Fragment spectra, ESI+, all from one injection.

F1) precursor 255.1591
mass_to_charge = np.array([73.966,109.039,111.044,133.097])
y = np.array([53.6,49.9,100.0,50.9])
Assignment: Best ion formula, uncertain: C14H23O4+. A better scan would help confirm this. Some main peaks are unassigned, so the spectrum may be mixed. The spectrum may be mixed. Retention time: 5.3 min. Collision energy 30.

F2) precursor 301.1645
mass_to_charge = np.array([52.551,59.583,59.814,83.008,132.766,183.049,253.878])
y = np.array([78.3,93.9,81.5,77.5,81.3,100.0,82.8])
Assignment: Best ion formula, uncertain: C15H25O6+. Another ion of the same compound would help confirm this. Some main peaks are unassigned, so the spectrum may be mixed. Retention time: 5.3 min. Collision energy 30.

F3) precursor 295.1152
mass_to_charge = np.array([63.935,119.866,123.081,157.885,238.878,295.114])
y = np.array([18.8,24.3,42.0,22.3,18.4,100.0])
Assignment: Best ion formula, uncertain: C13H20NaO6+. Another ion of the same compound would help confirm this. The spectrum may be mixed. Retention time: 5.3 min. Collision energy 30.

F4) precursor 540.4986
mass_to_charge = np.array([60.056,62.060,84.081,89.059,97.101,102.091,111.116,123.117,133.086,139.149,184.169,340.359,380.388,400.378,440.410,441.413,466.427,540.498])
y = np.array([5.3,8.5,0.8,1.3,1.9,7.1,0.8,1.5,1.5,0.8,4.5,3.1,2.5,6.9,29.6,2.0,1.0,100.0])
assignment = ["","C2H8NO+","","","C7H13+","C5H12NO+","","C9H15+","","","C11H22NO+","","C25H50NO+","C24H50NO3+","C27H54NO3+","","","precursor"]
Assignment: Best ion formula, uncertain: C33H66NO4+. Retention time: 5.3 min. Collision energy 30.

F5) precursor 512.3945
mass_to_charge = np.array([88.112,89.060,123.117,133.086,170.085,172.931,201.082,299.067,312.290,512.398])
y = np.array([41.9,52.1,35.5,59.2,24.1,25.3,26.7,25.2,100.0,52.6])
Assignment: Fragments with one fitting formula: 123.117 C9H15+, 89.060 C4H9O2+, 88.112 C5H14N+. Commonly read as 89.060 (polyethylene glycol unit), though other structures fit. The spectrum may be mixed. Retention time: 5.3 min. Collision energy 30.

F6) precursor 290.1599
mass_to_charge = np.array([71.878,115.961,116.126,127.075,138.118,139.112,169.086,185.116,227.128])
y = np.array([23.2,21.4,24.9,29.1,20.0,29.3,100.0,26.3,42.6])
assignment = ["","","","C7H11O2+","","C9H15O+","C9H13O3+","","C12H19O4+ loss of CH5NO2"]
Assignment: Ion formula C13H24NO6+; adduct and structure open. A better scan would help confirm this. Retention time: 5.3 min. Collision energy 30.

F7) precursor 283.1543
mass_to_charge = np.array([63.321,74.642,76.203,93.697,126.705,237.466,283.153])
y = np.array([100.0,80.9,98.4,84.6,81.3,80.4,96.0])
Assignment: Best ion formula, uncertain: C15H23O5+. May be an in-source fragment. Some main peaks are unassigned, so the spectrum may be mixed. The spectrum may be mixed. Retention time: 5.3 min. Collision energy 30.

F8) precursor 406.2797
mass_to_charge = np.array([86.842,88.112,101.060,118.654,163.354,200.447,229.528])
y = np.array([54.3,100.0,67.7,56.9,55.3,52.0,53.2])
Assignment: Best ion formula, uncertain: C20H40NO7+. Another ion of the same compound would help confirm this. Some main peaks are unassigned, so the spectrum may be mixed. The spectrum may be mixed. Retention time: 5.3 min. Collision energy 30.

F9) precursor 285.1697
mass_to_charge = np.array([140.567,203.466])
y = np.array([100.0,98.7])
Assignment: Best ion formula, uncertain: C15H25O5+. Another ion of the same compound would help confirm this. Retention time: 5.3 min. Collision energy 30.

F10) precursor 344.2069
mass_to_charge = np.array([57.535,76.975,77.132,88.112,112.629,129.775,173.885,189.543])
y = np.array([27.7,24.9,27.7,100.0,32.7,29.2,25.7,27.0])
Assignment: Best ion formula, uncertain: C17H30NO6+. Another ion of the same compound would help confirm this. Some main peaks are unassigned, so the spectrum may be mixed. The spectrum may be mixed. Retention time: 5.3 min. Collision energy 30.

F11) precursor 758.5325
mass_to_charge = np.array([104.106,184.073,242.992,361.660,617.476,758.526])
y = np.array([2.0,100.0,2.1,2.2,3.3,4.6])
assignment = ["","C5H15NO4P+","","","","precursor"]
Assignment: Best ion formula, uncertain: C41H77NO9P+. Retention time: 5.3 min. Collision energy 30.

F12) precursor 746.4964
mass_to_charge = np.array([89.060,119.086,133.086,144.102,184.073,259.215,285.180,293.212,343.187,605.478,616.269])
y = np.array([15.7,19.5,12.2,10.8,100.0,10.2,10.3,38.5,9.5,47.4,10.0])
assignment = ["","C9H11+","","C7H14NO2+","C5H15NO4P+","","","C21H27N+•","C14H32O7P+","C37H65O6+",""]
Assignment: Best ion formula, uncertain: C39H73NO10P+. Retention time: 5.3 min. Collision energy 30.

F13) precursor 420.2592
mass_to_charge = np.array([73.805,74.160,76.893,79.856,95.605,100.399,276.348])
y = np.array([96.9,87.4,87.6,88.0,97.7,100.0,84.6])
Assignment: Best ion formula, uncertain: C20H38NO8+. A better scan would help confirm this. Some main peaks are unassigned, so the spectrum may be mixed. Retention time: 5.3 min. Collision energy 30.

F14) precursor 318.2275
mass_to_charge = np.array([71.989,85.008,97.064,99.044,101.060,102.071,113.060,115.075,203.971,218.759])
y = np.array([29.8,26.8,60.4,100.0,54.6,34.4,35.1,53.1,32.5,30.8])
assignment = ["","","C6H9O+","C5H7O2+","C5H9O2+","","C6H9O2+","C6H11O2+","",""]
Assignment: Best ion formula, uncertain: C16H32NO5+. The spectrum may be mixed. Retention time: 5.3 min. Collision energy 30.

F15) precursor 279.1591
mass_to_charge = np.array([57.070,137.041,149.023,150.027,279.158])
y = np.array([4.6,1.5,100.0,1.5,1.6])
assignment = ["C4H9+","","C8H5O3+","","precursor"]
Assignment: [M+H]+ of C16H22O4; a weak lead is Dibutyl phthalate, CCCCOC(=O)c1ccccc1C(=O)OCCCC or something close to it. Class: Benzene and substituted derivatives. Retention time: 5.3 min. Collision energy 30.
Ranked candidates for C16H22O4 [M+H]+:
- Dibutyl phthalate, CCCCOC(=O)c1ccccc1C(=O)OCCCC, p=0.55
- Diisobutyl phthalate, CC(C)COC(=O)c1ccccc1C(=O)OCC(C)C, p=0.11
- something else, p=0.34

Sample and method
Organism: Caenorhabditis elegans
MS platform: Thermo Orbitrap ID-X Tribrid
Sample: genotype: osm-8(dr170) mutant; method: positive mode lipidomics, C18; medium: NGM plates with OP50, 51 mM NaCl; material: whole worms (day 1 adults); time: day 1 adult; sample source: C.Elegans tissue
Study: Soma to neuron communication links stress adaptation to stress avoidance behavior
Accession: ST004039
